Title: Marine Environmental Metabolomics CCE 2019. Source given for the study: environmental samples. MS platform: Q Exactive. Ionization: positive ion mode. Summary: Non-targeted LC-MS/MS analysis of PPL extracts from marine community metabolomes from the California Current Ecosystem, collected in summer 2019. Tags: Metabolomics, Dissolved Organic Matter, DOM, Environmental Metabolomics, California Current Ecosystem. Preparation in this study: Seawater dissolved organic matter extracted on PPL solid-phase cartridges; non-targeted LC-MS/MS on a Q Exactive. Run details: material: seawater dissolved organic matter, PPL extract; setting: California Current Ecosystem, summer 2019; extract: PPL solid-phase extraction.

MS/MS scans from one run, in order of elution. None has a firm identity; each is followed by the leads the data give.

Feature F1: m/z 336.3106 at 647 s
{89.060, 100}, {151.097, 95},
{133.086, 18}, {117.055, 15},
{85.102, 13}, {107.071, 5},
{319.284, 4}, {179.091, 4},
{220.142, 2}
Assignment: Likely Triethylene Glycol Monododecyl Ether, CCCCCCCCCCCCOCCOCCOCCO or a close isomer (C18H38O4, [M+NH4]+). Class: Organooxygen compounds.
Candidates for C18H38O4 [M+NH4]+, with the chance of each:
- Triethylene Glycol Monododecyl Ether, CCCCCCCCCCCCOCCOCCOCCO, p=71%
- 2-[2-[2-(10-methylundecoxy)ethoxy]ethoxy]ethanol, CC(C)CCCCCCCCCOCCOCCOCCO, p=6%
- 2-[2-[2-(3-methylundecoxy)ethoxy]ethoxy]ethanol, CCCCCCCCC(C)CCOCCOCCOCCO, p=5%
- 2-[2-[2-(9-methylundecoxy)ethoxy]ethoxy]ethanol, CCC(C)CCCCCCCCOCCOCCOCCO, p=4%
- 2-[2-[2-(5-methylundecoxy)ethoxy]ethoxy]ethanol, CCCCCCC(C)CCCCOCCOCCOCCO, p=3%
- none of these, p=11%
Peak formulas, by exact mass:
- 319.284 = C18H39O4+ loss of NH3
- 151.097 = C6H15O4+
- 117.055 = C5H9O3+
- 107.071 = C4H11O3+
- 85.102 = C6H13+

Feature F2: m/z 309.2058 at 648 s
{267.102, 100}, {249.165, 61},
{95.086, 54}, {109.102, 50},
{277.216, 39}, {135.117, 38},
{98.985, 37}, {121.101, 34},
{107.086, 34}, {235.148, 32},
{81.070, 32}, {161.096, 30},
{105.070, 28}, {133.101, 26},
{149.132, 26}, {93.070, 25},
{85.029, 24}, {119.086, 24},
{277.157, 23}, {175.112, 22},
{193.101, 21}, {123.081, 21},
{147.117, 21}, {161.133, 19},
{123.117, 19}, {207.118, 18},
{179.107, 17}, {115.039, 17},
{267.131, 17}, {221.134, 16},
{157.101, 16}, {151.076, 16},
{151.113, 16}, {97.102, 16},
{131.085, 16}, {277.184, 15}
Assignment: Composition C18H29O4+; not identified further. This scan alone may not settle the call.
Peak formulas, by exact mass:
- 207.118 = C16H15+
- 193.101 = C15H13+
- 179.107 = C11H15O2+
- 175.112 = C12H15O+
- 161.133 = C12H17+
- 161.096 = C11H13O+
- 157.101 = C12H13+
- 151.113 = C10H15O+
- 151.076 = C9H11O2+
- 149.132 = C11H17+
- 147.117 = C11H15+
- 135.117 = C10H15+
- 133.101 = C10H13+
- 131.085 = C10H11+
- 123.117 = C9H15+
- 123.081 = C8H11O+
- 121.101 = C9H13+
- 119.086 = C9H11+
- 115.039 = C5H7O3+
- 109.102 = C8H13+
- 107.086 = C8H11+
- 105.070 = C8H9+
- 97.102 = C7H13+
- 95.086 = C7H11+
- 93.070 = C7H9+
- 85.029 = C4H5O2+
- 81.070 = C6H9+

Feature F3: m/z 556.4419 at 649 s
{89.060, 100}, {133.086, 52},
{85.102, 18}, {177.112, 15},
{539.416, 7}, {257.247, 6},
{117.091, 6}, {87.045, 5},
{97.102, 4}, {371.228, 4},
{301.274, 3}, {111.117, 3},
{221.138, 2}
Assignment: [M+NH4]+ of C28H58O9; a weak lead is Octaethylene glycol monododecyl ether, CCCCCCCCCCCCOCCOCCOCCOCCOCCOCCOCCOCCO or something close to it. Class: Organooxygen compounds.
Candidates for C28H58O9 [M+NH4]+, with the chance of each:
- Octaethylene glycol monododecyl ether, CCCCCCCCCCCCOCCOCCOCCOCCOCCOCCOCCOCCO, p=35%
- none of these, p=65%
Peak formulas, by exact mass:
- 539.416 = C28H59O9+ loss of NH3
- 371.228 = C16H35O9+
- 257.247 = C16H33O2+
- 177.112 = C8H17O4+
- 133.086 = C6H13O3+
- 117.091 = C6H13O2+
- 97.102 = C7H13+
- 89.060 = C4H9O2+
- 87.045 = C4H7O2+
- 85.102 = C6H13+

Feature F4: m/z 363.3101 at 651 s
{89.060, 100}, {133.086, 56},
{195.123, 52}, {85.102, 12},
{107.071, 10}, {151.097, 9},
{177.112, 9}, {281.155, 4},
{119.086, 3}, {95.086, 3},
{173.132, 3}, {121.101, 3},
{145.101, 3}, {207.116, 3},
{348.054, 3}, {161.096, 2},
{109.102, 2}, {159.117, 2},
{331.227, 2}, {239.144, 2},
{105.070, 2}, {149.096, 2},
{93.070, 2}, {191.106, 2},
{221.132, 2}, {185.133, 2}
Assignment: [M+H]+ of C20H42O5; a weak lead is 3,6,9,12-Tetraoxatetracosan-1-ol, CCCCCCCCCCCCOCCOCCOCCOCCO or something close to it. Class: Organooxygen compounds.
Candidates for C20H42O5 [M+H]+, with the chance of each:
- 3,6,9,12-Tetraoxatetracosan-1-ol, CCCCCCCCCCCCOCCOCCOCCOCCO, p=30%
- 2-[2-[2-[2-(3-methylundecoxy)ethoxy]ethoxy]ethoxy]ethanol, CCCCCCCCC(C)CCOCCOCCOCCOCCO, p=3%
- none of these, p=67%
Peak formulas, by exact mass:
- 195.123 = C8H19O5+
- 151.097 = C6H15O4+
- 107.071 = C4H11O3+
- 85.102 = C6H13+

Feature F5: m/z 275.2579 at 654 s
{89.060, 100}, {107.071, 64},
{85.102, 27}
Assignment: Likely 2-(2-dodecoxyethoxy)ethanol, CCCCCCCCCCCCOCCOCCO or a close isomer (C16H34O3, [M+H]+). Class: Organooxygen compounds.
Candidates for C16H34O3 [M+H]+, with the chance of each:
- 2-(2-dodecoxyethoxy)ethanol, CCCCCCCCCCCCOCCOCCO, p=76%
- none of these, p=24%
Peak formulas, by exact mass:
- 107.071 = C4H11O3+
- 85.102 = C6H13+

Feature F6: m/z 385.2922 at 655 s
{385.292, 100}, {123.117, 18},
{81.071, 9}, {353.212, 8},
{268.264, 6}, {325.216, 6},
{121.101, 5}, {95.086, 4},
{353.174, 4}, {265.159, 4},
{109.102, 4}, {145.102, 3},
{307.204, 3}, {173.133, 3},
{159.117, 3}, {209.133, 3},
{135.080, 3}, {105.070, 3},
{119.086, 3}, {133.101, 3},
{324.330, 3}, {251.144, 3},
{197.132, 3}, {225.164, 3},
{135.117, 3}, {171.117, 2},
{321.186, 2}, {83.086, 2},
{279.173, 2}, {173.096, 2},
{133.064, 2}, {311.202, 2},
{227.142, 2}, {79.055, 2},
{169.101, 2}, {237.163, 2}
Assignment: [M+Na]+ of C20H42O5; a weak lead is 3,6,9,12-Tetraoxatetracosan-1-ol, CCCCCCCCCCCCOCCOCCOCCOCCO or something close to it. Another ion of the same compound would help confirm this.
Peak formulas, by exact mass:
- 385.292 = C20H42NaO5+ (precursor)
- 173.133 = C13H17+
- 159.117 = C12H15+
- 145.102 = C11H13+
- 135.117 = C10H15+
- 135.080 = C9H11O+
- 133.101 = C10H13+
- 123.117 = C9H15+
- 121.101 = C9H13+
- 119.086 = C9H11+
- 109.102 = C8H13+
- 105.070 = C8H9+
- 95.086 = C7H11+
- 83.086 = C6H11+
- 81.071 = C6H9+
- 79.055 = C6H7+

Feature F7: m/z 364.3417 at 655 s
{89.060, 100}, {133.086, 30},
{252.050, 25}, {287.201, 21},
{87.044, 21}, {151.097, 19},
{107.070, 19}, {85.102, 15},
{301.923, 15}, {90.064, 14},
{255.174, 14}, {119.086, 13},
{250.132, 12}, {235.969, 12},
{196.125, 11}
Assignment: Likely formula C20H42O4 ([M+NH4]+, ion C20H46NO4+). This scan alone may not settle the call.
Candidates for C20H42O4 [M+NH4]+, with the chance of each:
- 2-[2-(2-tetradecoxyethoxy)ethoxy]ethanol, CCCCCCCCCCCCCCOCCOCCOCCO, p=42%
- none of these, p=58%
Peak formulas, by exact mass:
- 151.097 = C6H15O4+
- 119.086 = C9H11+
- 107.070 = C4H11O3+
- 87.044 = C4H7O2+
- 85.102 = C6H13+

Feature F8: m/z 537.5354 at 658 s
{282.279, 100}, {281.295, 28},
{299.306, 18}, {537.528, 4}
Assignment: Likely N-[2-(hexadecanoylamino)ethyl]hexadecanamide, CCCCCCCCCCCCCCCC(=O)NCCNC(=O)CCCCCCCCCCCCCCC or a close isomer (C34H68N2O2, [M+H]+). Class: Fatty Acyls.
Candidates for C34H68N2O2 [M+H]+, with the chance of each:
- N-[2-(hexadecanoylamino)ethyl]hexadecanamide, CCCCCCCCCCCCCCCC(=O)NCCNC(=O)CCCCCCCCCCCCCCC, p=73%
- 2-hexyl-N-[2-(2-hexyldecanoylamino)ethyl]decanamide, CCCCCCCCC(CCCCCC)C(=O)NCCNC(=O)C(CCCCCC)CCCCCCCC, p=4%
- none of these, p=23%
Peak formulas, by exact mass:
- 299.306 = C18H39N2O+
- 282.279 = C18H36NO+
- 281.295 = C18H37N2+

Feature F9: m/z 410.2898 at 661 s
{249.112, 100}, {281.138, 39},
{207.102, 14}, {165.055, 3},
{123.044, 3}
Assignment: Tentative formulas, best first: C23H40NO5+ (59% of fragment height). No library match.

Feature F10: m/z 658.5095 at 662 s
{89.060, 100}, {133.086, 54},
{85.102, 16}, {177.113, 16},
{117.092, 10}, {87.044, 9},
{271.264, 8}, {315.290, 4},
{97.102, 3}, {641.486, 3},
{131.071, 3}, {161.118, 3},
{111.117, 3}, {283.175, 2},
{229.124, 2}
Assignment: [M+NH4]+ of C33H68O11; a weak lead is C13-Alcohol-10-ethoxylate, CCCCCCCCCCCCCOCCOCCOCCOCCOCCOCCOCCOCCOCCOCCO or something close to it. Class: Organooxygen compounds.
Candidates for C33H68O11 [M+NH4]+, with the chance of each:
- C13-Alcohol-10-ethoxylate, CCCCCCCCCCCCCOCCOCCOCCOCCOCCOCCOCCOCCOCCOCCO, p=41%
- CC(C)CCCCCCCCCCOCCOCCOCCOCCOCCOCCOCCOCCOCCOCCO, p=5%
- none of these, p=54%
Peak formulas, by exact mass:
- 271.264 = C17H35O2+
- 177.113 = C8H17O4+
- 133.086 = C6H13O3+
- 117.092 = C6H13O2+
- 89.060 = C4H9O2+
- 87.044 = C4H7O2+
- 85.102 = C6H13+

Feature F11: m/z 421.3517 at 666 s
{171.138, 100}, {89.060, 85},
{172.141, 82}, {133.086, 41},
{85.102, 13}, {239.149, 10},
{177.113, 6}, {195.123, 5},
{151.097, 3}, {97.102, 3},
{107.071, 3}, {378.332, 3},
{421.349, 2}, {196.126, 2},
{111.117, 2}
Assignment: Likely formula C23H48O6 ([M+H]+, ion C23H49O6+).
Candidates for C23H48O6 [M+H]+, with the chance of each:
- 2-[2-[2-[2-(2-tridecoxyethoxy)ethoxy]ethoxy]ethoxy]ethanol, CCCCCCCCCCCCCOCCOCCOCCOCCOCCO, p=26%
- none of these, p=74%
Peak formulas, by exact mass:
- 421.349 = C23H49O6+ (precursor)
- 239.149 = C10H23O6+
- 195.123 = C8H19O5+
- 171.138 = C10H19O2+
- 85.102 = C6H13+

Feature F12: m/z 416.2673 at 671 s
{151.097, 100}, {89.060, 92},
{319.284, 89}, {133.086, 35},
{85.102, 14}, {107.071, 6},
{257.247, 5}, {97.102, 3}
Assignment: Likely 2-[2-(2-dodecoxyethoxy)ethoxy]ethyl hydrogen sulfate, CCCCCCCCCCCCOCCOCCOCCOS(=O)(=O)O or a close isomer (C18H38O7S, [M+NH4]+). Class: Organic sulfuric acids and derivatives.
Candidates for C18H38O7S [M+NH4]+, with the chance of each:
- 2-[2-(2-dodecoxyethoxy)ethoxy]ethyl hydrogen sulfate, CCCCCCCCCCCCOCCOCCOCCOS(=O)(=O)O, p=70%
- none of these, p=30%
Peak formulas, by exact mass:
- 319.284 = C18H39O4+ loss of H3NO3S
- 257.247 = C16H33O2+
- 151.097 = C6H15O4+
- 133.086 = C6H13O3+
- 107.071 = C4H11O3+
- 89.060 = C4H9O2+
- 85.102 = C6H13+

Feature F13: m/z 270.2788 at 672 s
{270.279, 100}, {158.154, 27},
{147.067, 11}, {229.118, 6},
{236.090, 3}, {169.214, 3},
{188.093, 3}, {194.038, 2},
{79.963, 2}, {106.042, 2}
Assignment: Composition C17H36NO+; not identified further. This scan alone may not settle the call.
Candidates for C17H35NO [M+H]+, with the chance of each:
- Capsi-amide, CC(=O)NCCCCCCCCCCCCC(C)C, p=7%
- N-(propan-2-yl)tetradecanamide, CCCCCCCCCCCCCC(=O)NC(C)C, p=3%
- none of these, p=90%
Peak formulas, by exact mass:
- 270.279 = C17H36NO+ (precursor)
- 158.154 = C9H20NO+

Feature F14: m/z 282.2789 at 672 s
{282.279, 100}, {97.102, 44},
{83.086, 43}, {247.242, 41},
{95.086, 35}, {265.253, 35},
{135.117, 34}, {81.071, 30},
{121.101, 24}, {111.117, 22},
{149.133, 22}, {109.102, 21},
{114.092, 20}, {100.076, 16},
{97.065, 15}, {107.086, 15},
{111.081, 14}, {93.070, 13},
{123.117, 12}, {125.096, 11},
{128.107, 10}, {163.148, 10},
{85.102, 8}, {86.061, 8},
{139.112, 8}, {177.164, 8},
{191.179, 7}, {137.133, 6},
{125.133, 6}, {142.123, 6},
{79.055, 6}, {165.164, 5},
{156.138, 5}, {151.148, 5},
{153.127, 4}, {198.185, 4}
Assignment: Tentatively the lipid FA 18:1 amide (C18H35NO, [M+H]+).
Peak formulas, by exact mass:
- 282.279 = C18H36NO+ (precursor)
- 265.253 = C18H33O+ loss of NH3
- 247.242 = C18H31+ loss of H2O + NH3
- 198.185 = C12H24NO+ loss of C6H12
- 165.164 = C12H21+
- 156.138 = C9H18NO+
- 153.127 = C10H17O+
- 151.148 = C11H19+
- 149.133 = C11H17+
- 142.123 = C8H16NO+
- 139.112 = C9H15O+
- 137.133 = C10H17+
- 135.117 = C10H15+
- 128.107 = C7H14NO+
- 125.133 = C9H17+
- 125.096 = C8H13O+
- 123.117 = C9H15+
- 121.101 = C9H13+
- 114.092 = C6H12NO+
- 111.117 = C8H15+
- 111.081 = C7H11O+
- 109.102 = C8H13+
- 107.086 = C8H11+
- 100.076 = C5H10NO+
- 97.102 = C7H13+
- 97.065 = C6H9O+
- 95.086 = C7H11+
- 93.070 = C7H9+
- 86.061 = C4H8NO+
- 85.102 = C6H13+
- 83.086 = C6H11+
- 81.071 = C6H9+
- 79.055 = C6H7+

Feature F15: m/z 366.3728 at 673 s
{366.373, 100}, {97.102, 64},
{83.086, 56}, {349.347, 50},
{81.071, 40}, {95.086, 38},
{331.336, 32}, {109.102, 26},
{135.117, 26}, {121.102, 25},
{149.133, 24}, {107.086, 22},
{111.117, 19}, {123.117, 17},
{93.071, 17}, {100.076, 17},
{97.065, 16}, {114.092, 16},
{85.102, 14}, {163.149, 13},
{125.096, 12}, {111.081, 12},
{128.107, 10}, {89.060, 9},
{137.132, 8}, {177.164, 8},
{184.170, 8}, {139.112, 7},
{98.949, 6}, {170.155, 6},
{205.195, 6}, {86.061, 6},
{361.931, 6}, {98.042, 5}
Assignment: Likely formula C24H47NO ([M+H]+, ion C24H48NO+).
Peak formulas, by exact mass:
- 366.373 = C24H48NO+ (precursor)
- 349.347 = C24H45O+ loss of NH3
- 184.170 = C11H22NO+
- 177.164 = C13H21+
- 170.155 = C10H20NO+
- 163.149 = C12H19+
- 149.133 = C11H17+
- 139.112 = C9H15O+
- 137.132 = C10H17+
- 135.117 = C10H15+
- 128.107 = C7H14NO+
- 125.096 = C8H13O+
- 123.117 = C9H15+
- 121.102 = C9H13+
- 114.092 = C6H12NO+
- 111.117 = C8H15+
- 111.081 = C7H11O+
- 109.102 = C8H13+
- 107.086 = C8H11+
- 100.076 = C5H10NO+
- 97.102 = C7H13+
- 97.065 = C6H9O+
- 95.086 = C7H11+
- 93.071 = C7H9+
- 86.061 = C4H8NO+
- 85.102 = C6H13+
- 83.086 = C6H11+
- 81.071 = C6H9+

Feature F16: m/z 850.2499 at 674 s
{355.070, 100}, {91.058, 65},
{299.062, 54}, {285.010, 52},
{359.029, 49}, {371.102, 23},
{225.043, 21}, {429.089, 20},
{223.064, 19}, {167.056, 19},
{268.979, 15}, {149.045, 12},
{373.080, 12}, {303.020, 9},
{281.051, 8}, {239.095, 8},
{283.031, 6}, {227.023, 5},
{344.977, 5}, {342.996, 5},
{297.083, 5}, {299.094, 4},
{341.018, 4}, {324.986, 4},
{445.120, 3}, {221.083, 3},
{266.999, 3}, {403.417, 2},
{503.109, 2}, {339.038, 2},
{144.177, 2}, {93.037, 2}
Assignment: Reads as siloxane background ion.
